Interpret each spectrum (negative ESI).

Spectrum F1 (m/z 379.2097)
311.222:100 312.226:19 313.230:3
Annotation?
Tentative composition C19H32NaO6-. This ion alone may not settle the call. Confidence 0.87.
Fragment ions: 311.222 = C18H31O4- (loss of CHNaO2)

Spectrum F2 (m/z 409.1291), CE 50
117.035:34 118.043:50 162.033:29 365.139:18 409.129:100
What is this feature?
Likely formula C23H22O7 ([M-H]-, ion C23H21O7-). Confidence 0.75.
Fragment ions: 409.129 = C23H21O7- precursor; 365.139 = C22H21O5- (loss of CO2); 162.033 = C9H6O3-•; 118.043 = C8H6O-•; 117.035 = C8H5O-

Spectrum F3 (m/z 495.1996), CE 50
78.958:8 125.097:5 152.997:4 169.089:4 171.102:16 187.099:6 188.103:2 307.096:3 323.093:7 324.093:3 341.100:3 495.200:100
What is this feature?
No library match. No confident formula. Fragments with one fitting formula: 171.102 C9H15O3-, 125.097 C8H13O-.

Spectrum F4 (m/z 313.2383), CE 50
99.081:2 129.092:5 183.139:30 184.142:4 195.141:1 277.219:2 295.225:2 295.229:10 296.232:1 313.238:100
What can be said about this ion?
Tentatively the lipid FA 18:1;O2 (C18H34O4, [M-H]-). Confidence 0.69.
Fragment ions: 313.238 = C18H33O4- precursor; 183.139 = C11H19O2- (loss of C7H14O2); 129.092 = C7H13O2- (loss of C11H20O2); 99.081 = C6H11O-

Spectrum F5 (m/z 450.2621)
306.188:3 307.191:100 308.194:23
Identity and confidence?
Tentatively the lipid LPE 16:1 (C21H42NO7P, [M-H]-). This scan alone may not settle the call. Confidence 0.60.
Fragment ions: 307.191 = C18H27O4- (loss of C3H14NO3P)

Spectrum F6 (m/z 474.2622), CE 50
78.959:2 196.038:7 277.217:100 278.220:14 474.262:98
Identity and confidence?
Tentatively the lipid LPE 18:3 (C23H42NO7P, [M-H]-). Confidence 0.65.
Fragment ions: 474.262 = C23H41NO7P- precursor; 277.217 = C18H29O2- (loss of C5H12NO5P); 196.038 = C5H11NO5P-

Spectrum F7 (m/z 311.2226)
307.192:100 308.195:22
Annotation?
The ion is C18H31O4-. This scan alone may not settle the call. Some main peaks are unassigned, so the spectrum may be mixed.

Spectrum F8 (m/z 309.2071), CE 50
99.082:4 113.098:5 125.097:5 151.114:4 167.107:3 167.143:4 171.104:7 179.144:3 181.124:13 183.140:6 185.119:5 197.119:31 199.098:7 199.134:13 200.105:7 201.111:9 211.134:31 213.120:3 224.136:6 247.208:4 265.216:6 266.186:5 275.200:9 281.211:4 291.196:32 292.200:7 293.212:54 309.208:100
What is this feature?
The ion is C18H29O4-. Confidence 1.00.
Fragment ions: 309.208 = C18H29O4- precursor; 291.196 = C18H27O3- (loss of H2O); 247.208 = C17H27O- (loss of CH2O3); 211.134 = C12H19O3- (loss of C6H10O); 199.134 = C11H19O3- (loss of C7H10O); 199.098 = C10H15O4- (loss of C8H14); 197.119 = C11H17O3- (loss of C7H12O); 185.119 = C10H17O3- (loss of C8H12O); 183.140 = C11H19O2- (loss of C7H10O2); 181.124 = C11H17O2- (loss of C7H12O2); 179.144 = C12H19O- (loss of C6H10O3); 167.107 = C10H15O2- (loss of C8H14O2); 125.097 = C8H13O- (loss of C10H16O3); 113.098 = C7H13O- (loss of C11H16O3); 99.082 = C6H11O-
